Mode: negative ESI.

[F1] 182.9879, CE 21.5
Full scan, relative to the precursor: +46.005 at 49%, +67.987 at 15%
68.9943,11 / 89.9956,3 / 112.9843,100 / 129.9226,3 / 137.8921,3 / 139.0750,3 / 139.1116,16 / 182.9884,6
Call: Likely inorganic or metal-containing ion. A better scan would help confirm this. Estimated probability 0.78. Elutes at 15.6 min.

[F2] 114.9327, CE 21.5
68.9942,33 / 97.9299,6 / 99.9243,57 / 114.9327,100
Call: Likely inorganic or metal-containing ion. A better scan would help confirm this. Estimated probability 0.78. Elutes at 15.6 min.

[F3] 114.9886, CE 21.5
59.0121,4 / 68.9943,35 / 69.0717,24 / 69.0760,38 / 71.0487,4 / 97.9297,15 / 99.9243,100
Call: Likely inorganic or metal-containing ion. A better scan would help confirm this. Estimated probability 0.78. The spectrum may be mixed. Elutes at 15.5 min.

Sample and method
Species: Solanum lycopersicum
Acquired on: Thermo Q Exactive Plus Orbitrap
This injection: method: C30 reversed phase, negative mode; extract: isopropanol/chloroform/methanol lipid extraction; material: roots; strain: Moneymaker; treatment: control (no waterlogging)
Project: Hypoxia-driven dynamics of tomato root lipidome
